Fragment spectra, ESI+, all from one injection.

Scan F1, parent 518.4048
(57.0704; 13) "C4H9+"; (71.0859; 13) "C5H11+"; (83.0857; 14) "C6H11+"; (97.1012; 33) "C7H13+"; (125.0962; 49); (189.1122; 45) "C9H17O4+"; (227.1280; 100) "C12H19O4+"; (245.1384; 56) "C12H21O5+"; (313.2731; 62) "C19H37O3+"; (483.3680; 62) "C28H51O6+ loss of H2O + NH3"
Annotation: Best ion formula, uncertain: C28H56NO7+. Eluted at 348 s.

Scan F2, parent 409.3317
(57.0704; 99) "C4H9+"; (71.0859; 100) "C5H11+"; (85.1014; 63) "C6H13+"; (95.0857; 14) "C7H11+"; (151.0756; 46) "C9H11O2+"; (163.0757; 16) "C10H11O2+"; (165.0913; 48) "C10H13O2+"; (177.0912; 33) "C11H13O2+"; (179.1068; 15) "C11H15O2+"; (191.1068; 20) "C12H15O2+"
Annotation: The ion is C25H45O4+. This scan alone may not settle the call. Confidence 0.92. Eluted at 349 s.

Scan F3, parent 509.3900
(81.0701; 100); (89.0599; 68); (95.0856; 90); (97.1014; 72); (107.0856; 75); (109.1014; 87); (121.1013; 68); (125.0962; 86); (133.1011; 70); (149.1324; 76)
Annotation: Fragments with one fitting formula: 149.1324 C11H17+, 109.1014 C8H13+, 107.0856 C8H11+, 97.1014 C7H13+, 95.0856 C7H11+, 89.0599 C4H9O2+, 81.0701 C6H9+. Eluted at 349 s.

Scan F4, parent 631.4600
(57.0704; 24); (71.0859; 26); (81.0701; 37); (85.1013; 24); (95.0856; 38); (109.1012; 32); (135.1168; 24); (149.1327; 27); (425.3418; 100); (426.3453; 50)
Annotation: Fragments with one fitting formula: 149.1327 C11H17+, 135.1168 C10H15+, 109.1012 C8H13+, 95.0856 C7H11+, 85.1013 C6H13+, 81.0701 C6H9+, 71.0859 C5H11+, 57.0704 C4H9+. Eluted at 350 s.

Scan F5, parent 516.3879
(57.0704; 63) "C4H9+"; (71.0859; 51) "C5H11+"; (81.0701; 66) "C6H9+"; (95.0856; 83) "C7H11+"; (99.0442; 93) "C5H7O2+"; (123.0805; 71); (165.0912; 55) "C10H13O2+"; (207.1018; 100) "C12H15O3+"; (239.2371; 50) "C16H31O+"; (481.3497; 77)
Annotation: Likely formula C28H50O7 ([M+NH4]+, ion C28H54NO7+). Confidence 0.81. Eluted at 350 s.

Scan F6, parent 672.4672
(81.0701; 47) "C6H9+"; (83.0857; 42) "C6H11+"; (87.0442; 100) "C4H7O2+"; (95.0856; 48) "C7H11+"; (123.0805; 90); (141.0911; 34) "C8H13O2+"; (175.0970; 29) "C8H15O4+"; (213.1123; 92) "C11H17O4+"; (399.2016; 59) "C20H31O8+"; (481.3530; 34) "C28H49O6+ loss of C8H17NO4"
Annotation: Best ion formula, uncertain: C36H66NO10+. Eluted at 350 s.

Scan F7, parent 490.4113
(57.0704; 35) "C4H9+"; (71.0859; 32) "C5H11+"; (81.0701; 29) "C6H9+"; (83.0858; 30) "C6H11+"; (95.0856; 71) "C7H11+"; (97.1013; 49) "C7H13+"; (125.0962; 41); (217.1438; 62) "C11H21O4+"; (313.2734; 100) "C19H37O3+ loss of C8H19NO3"; (455.3736; 91) "C27H51O5+ loss of H2O + NH3"
Annotation: Best ion formula, uncertain: C27H56NO6+. Eluted at 350 s.

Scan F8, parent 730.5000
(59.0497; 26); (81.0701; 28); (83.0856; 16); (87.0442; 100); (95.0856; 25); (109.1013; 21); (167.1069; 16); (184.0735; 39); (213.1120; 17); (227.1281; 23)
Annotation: Fragments with one fitting formula: 109.1013 C8H13+, 95.0856 C7H11+, 87.0442 C4H7O2+, 83.0856 C6H11+, 81.0701 C6H9+, 59.0497 C3H7O+. Candidate ion formulas, none certain: C39H73NO9P+ (100% of fragment height). Eluted at 351 s.

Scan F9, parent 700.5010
(81.0701; 52) "C6H9+"; (83.0858; 45) "C6H11+"; (95.0856; 53) "C7H11+"; (97.1012; 38) "C7H13+"; (99.0441; 64) "C5H7O2+"; (125.0962; 64); (183.1018; 39) "C10H15O3+"; (189.1123; 45) "C9H17O4+"; (213.1120; 41) "C11H17O4+"; (227.1279; 100) "C12H19O4+"
Annotation: Best ion formula, uncertain: C38H70NO10+. Eluted at 351 s.

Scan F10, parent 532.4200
(81.0701; 30) "C6H9+"; (95.0856; 32) "C7H11+"; (97.1013; 49) "C7H13+"; (125.0962; 55); (189.1124; 51) "C9H17O4+"; (227.1281; 100) "C12H19O4+"; (241.1437; 45) "C13H21O4+"; (245.1387; 55) "C12H21O5+"; (327.2893; 72) "C20H39O3+"; (497.3843; 76) "C29H53O6+ loss of H2O + NH3"
Annotation: Best ion formula, uncertain: C29H58NO7+. Eluted at 351 s.

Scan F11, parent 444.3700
(81.0701; 13) "C6H9+"; (93.0700; 13) "C7H9+"; (95.0493; 100) "C6H7O+"; (95.0856; 14) "C7H11+"; (109.1013; 12) "C8H13+"; (111.0806; 50) "C7H11O+"; (135.0804; 14) "C9H11O+"; (153.0912; 71) "C9H13O2+"; (165.0910; 16) "C10H13O2+"; (171.1021; 11) "C9H15O3+"
Annotation: Best ion formula, uncertain: C25H50NO5+. Confidence 0.69. Eluted at 351 s.

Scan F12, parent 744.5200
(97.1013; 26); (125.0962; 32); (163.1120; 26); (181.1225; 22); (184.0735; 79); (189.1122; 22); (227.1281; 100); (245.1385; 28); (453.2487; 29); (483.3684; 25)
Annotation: Fragments with one fitting formula: 163.1120 C11H15O+, 97.1013 C7H13+. Candidate ion formulas, none certain: C40H75NO9P+ (100% of fragment height). Eluted at 352 s.

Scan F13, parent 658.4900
(81.0701; 66) "C6H9+"; (83.0857; 66) "C6H11+"; (95.0856; 77) "C7H11+"; (97.1013; 64) "C7H13+"; (107.0856; 64) "C8H11+"; (123.0806; 49); (125.0962; 95); (189.1125; 66) "C9H17O4+"; (227.1279; 100) "C12H19O4+"; (245.1382; 47) "C12H21O5+"
Annotation: Likely formula C36H64O9 ([M+NH4]+, ion C36H68NO9+). This scan alone may not settle the call. Confidence 0.83. Eluted at 352 s.

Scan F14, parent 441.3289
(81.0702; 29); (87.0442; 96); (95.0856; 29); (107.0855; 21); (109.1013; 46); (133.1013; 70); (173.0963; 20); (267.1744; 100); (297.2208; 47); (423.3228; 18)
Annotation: Fragments with one fitting formula: 109.1013 C8H13+, 107.0855 C8H11+, 95.0856 C7H11+, 87.0442 C4H7O2+, 81.0702 C6H9+. Eluted at 352 s.

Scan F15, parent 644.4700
(69.0704; 39) "C5H9+"; (81.0701; 85) "C6H9+"; (93.0701; 38) "C7H9+"; (95.0856; 100) "C7H11+"; (107.0856; 48) "C8H11+"; (109.0649; 41) "C7H9O+"; (109.1013; 61) "C8H13+"; (123.0805; 68); (125.0960; 40); (313.2731; 55) "C19H37O3+"
Annotation: Likely formula C35H62O9 ([M+NH4]+, ion C35H66NO9+). Confidence 0.77. Eluted at 352 s.

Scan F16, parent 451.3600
(81.0701; 60) "C6H9+"; (95.0856; 89) "C7H11+"; (107.0858; 47) "C8H11+"; (109.1014; 72) "C8H13+"; (121.1012; 48); (187.1479; 84) "C14H19+"; (189.1637; 49) "C14H21+"; (201.1641; 100) "C15H21+"; (203.1795; 66) "C15H23+"; (391.3347; 53) "C29H43+ loss of C2H4O2"
Annotation: Likely methyl betulonate, C=C(C)C1CCC2(C(=O)OC)CCC3(C)C(CCC4C5(C)CCC(=O)C(C)(C)C5CCC43C)C12 (C31H48O3, [M+H-H2O]+). Likely class: Prenol lipids. Confidence 0.70. Eluted at 353 s.
Structure candidates for C31H48O3 [M+H-H2O]+, most likely first: methyl betulonate, C=C(C)C1CCC2(C(=O)OC)CCC3(C)C(CCC4C5(C)CCC(=O)C(C)(C)C5CCC43C)C12, p=70%; other, p=30%

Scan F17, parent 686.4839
(81.0701; 32) "C6H9+"; (95.0856; 34) "C7H11+"; (97.1012; 25) "C7H13+"; (123.0805; 83); (125.0962; 40); (141.0910; 24) "C8H13O2+"; (189.1122; 31) "C9H17O4+"; (227.1281; 100) "C12H19O4+"; (413.2175; 59) "C21H33O8+"; (481.3527; 31) "C28H49O6+"
Annotation: Best ion formula, uncertain: C37H68NO10+. Eluted at 353 s.

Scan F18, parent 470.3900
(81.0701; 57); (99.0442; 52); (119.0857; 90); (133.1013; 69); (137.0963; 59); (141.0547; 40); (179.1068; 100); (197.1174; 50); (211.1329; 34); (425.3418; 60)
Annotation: Fragments with one fitting formula: 137.0963 C9H13O+, 119.0857 C9H11+, 99.0442 C5H7O2+, 81.0701 C6H9+. Eluted at 355 s.

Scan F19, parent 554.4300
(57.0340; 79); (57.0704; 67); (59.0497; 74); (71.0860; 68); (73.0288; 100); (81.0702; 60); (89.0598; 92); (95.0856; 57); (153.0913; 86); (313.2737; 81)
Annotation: Fragments with one fitting formula: 95.0856 C7H11+, 89.0598 C4H9O2+, 81.0702 C6H9+, 73.0288 C3H5O2+, 71.0860 C5H11+, 59.0497 C3H7O+, 57.0704 C4H9+, 57.0340 C3H5O+. Eluted at 356 s.

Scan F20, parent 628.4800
(59.0497; 40) "C3H7O+"; (81.0701; 60) "C6H9+"; (87.0442; 82) "C4H7O2+"; (95.0857; 57) "C7H11+"; (99.0442; 42) "C5H7O2+"; (107.0856; 33) "C8H11+"; (109.1012; 34) "C8H13+"; (183.1019; 47) "C10H15O3+"; (291.1593; 37) "C17H23O4+"; (349.2742; 100) "C22H37O3+"
Annotation: Best ion formula, uncertain: C35H66NO8+. Confidence 0.58. Eluted at 356 s.
Structure candidates for C35H62O8 [M+NH4]+, most likely first: CCCCCCCCCCC(O)C1CCC(C(O)CCC(O)C2CCC(CCCCCC(O)CC3=CC(C)OC3=O)O2)O1, p=38%; other, p=62%

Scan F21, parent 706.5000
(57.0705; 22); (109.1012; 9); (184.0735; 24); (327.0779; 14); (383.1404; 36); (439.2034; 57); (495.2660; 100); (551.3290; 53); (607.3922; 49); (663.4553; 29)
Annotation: Fragments with one fitting formula: 109.1012 C8H13+, 57.0705 C4H9+. Eluted at 356 s.

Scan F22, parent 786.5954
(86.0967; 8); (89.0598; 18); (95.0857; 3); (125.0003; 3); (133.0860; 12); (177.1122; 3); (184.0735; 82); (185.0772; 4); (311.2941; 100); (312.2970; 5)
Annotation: Fragments with one fitting formula: 89.0598 C4H9O2+, 86.0967 C5H12N+. Eluted at 357 s.

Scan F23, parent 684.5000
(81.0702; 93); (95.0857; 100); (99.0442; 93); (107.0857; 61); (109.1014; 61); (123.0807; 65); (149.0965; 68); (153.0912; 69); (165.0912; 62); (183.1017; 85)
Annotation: Fragments with one fitting formula: 149.0965 C10H13O+, 109.1014 C8H13+, 107.0857 C8H11+, 99.0442 C5H7O2+, 95.0857 C7H11+, 81.0702 C6H9+. Candidate ion formulas, none certain: C45H66NO4+ (96% of fragment height). Eluted at 358 s.

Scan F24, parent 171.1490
(55.0548; 11) "C4H7+ loss of C5H12N2O"; (59.0609; 2); (72.0448; 46) "C3H6NO+ loss of C6H13N"; (83.0858; 17) "C6H11+ loss of C3H8N2O"; (89.0711; 75) "C3H9N2O+ loss of C6H10"; (97.1013; 6) "C7H13+ loss of C2H6N2O"; (107.0855; 2); (111.0801; 2); (125.0959; 2); (171.1494; 100) "precursor"
Annotation: Likely formula C9H18N2O ([M+H]+, ion C9H19N2O+). Confidence 0.89. Eluted at 358 s.
Structure candidates for C9H18N2O [M+H]+, most likely first: 3-Cyclohexyl-1,1-dimethylurea, CN(C)C(=O)NC1CCCCC1, p=28%; other, p=72%

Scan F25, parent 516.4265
(57.0705; 15) "C4H9+"; (71.0859; 17) "C5H11+"; (81.0701; 27) "C6H9+"; (95.0856; 15) "C7H11+"; (123.1169; 54) "C9H15+"; (133.1013; 19); (187.1331; 32) "C10H19O3+"; (243.1593; 60) "C13H23O4+"; (313.2733; 100) "C19H37O3+"; (481.3895; 52) "C29H53O5+ loss of H2O + NH3"
Annotation: Best ion formula, uncertain: C29H58NO6+. Eluted at 358 s.

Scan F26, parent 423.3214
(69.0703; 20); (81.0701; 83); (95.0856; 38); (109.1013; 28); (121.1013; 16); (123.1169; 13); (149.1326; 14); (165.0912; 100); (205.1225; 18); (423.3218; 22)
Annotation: Fragments with one fitting formula: 149.1326 C11H17+, 123.1169 C9H15+, 109.1013 C8H13+, 95.0856 C7H11+, 81.0701 C6H9+, 69.0703 C5H9+. Eluted at 359 s.

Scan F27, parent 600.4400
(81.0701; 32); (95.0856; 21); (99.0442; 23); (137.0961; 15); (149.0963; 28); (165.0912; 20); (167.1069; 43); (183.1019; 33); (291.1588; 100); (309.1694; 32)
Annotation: Fragments with one fitting formula: 149.0963 C10H13O+, 99.0442 C5H7O2+, 95.0856 C7H11+, 81.0701 C6H9+. Candidate ion formulas, none certain: C33H63NO6P+ (100% of fragment height). Eluted at 359 s.

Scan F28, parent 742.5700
(81.0702; 5) "C6H9+"; (86.0966; 11) "C5H12N+"; (89.0599; 3); (95.0857; 4); (99.0440; 4); (125.0000; 5) "C2H6O4P+"; (125.0964; 4); (184.0735; 100) "C5H15NO4P+"; (227.1281; 4); (311.2939; 20) "C20H39O2+"
Annotation: Likely the lipid PC O-34:3 (C42H80NO7P, [M+H]+). This scan alone may not settle the call. Confidence 0.78. Eluted at 360 s.

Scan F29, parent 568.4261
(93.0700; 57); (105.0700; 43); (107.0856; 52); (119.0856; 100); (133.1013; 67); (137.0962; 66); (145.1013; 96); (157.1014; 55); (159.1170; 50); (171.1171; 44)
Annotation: Fragments with one fitting formula: 171.1171 C13H15+, 159.1170 C12H15+, 157.1014 C12H13+, 145.1013 C11H13+, 137.0962 C9H13O+, 119.0856 C9H11+, 107.0856 C8H11+, 105.0700 C8H9+, 93.0700 C7H9+. Candidate ion formulas, none certain: C38H54N3O+ (100% of fragment height). Eluted at 360 s.

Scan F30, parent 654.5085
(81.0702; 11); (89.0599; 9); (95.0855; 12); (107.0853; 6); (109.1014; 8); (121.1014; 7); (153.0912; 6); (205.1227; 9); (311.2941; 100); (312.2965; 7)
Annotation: Candidate ion formulas, none certain: C41H68NO5+ (95% of fragment height). If right, neutral C41H64O5, [M+NH4]+. Under C41H68NO5+: peaks explained: 311.2941 C20H39O2+, 205.1227 C13H17O2+, 153.0912 C9H13O2+, 109.1014 C8H13+, 107.0853 C8H11+, 95.0855 C7H11+, 81.0702 C6H9+. Eluted at 360 s.

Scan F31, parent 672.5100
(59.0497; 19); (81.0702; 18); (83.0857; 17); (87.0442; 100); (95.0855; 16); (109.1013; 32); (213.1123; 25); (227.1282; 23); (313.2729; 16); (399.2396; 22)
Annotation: Fragments with one fitting formula: 109.1013 C8H13+, 95.0855 C7H11+, 87.0442 C4H7O2+, 83.0857 C6H11+, 81.0702 C6H9+, 59.0497 C3H7O+. Candidate ion formulas, none certain: C41H71NO4P+ (100% of fragment height). Eluted at 362 s.

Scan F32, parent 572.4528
(81.0701; 78) "C6H9+"; (95.0856; 63) "C7H11+"; (99.0442; 49) "C5H7O2+"; (109.0647; 44) "C7H9O+"; (109.1014; 48) "C8H13+"; (125.0600; 45) "C7H9O2+"; (153.0911; 100) "C9H13O2+"; (181.0859; 59) "C10H13O3+"; (207.1011; 47) "C12H15O3+"; (281.1746; 64) "C16H25O4+"
Annotation: Likely formula C32H58O7 ([M+NH4]+, ion C32H62NO7+). Confidence 0.77. Eluted at 362 s.

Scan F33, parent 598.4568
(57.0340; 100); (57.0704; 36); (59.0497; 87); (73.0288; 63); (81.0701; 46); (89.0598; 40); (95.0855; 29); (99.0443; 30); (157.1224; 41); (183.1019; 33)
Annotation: Fragments with one fitting formula: 99.0443 C5H7O2+, 95.0855 C7H11+, 89.0598 C4H9O2+, 81.0701 C6H9+, 73.0288 C3H5O2+, 59.0497 C3H7O+, 57.0704 C4H9+, 57.0340 C3H5O+. Eluted at 362 s.

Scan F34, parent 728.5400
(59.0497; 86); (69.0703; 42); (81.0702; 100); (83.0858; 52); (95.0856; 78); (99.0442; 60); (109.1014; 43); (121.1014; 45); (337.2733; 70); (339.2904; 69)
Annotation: Fragments with one fitting formula: 109.1014 C8H13+, 99.0442 C5H7O2+, 95.0856 C7H11+, 83.0858 C6H11+, 81.0702 C6H9+, 69.0703 C5H9+, 59.0497 C3H7O+. Eluted at 363 s.

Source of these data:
Source: Homo sapiens
Acquired on: Q Exactive
Preparation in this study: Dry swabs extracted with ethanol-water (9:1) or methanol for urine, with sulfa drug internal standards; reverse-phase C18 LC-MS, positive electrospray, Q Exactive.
This injection: extract: ethanol-water (9:1); material: feces; clinical group: healthy; method: C18 positive ESI, Q Exactive
Title: Amerindians UrbanizationGradient
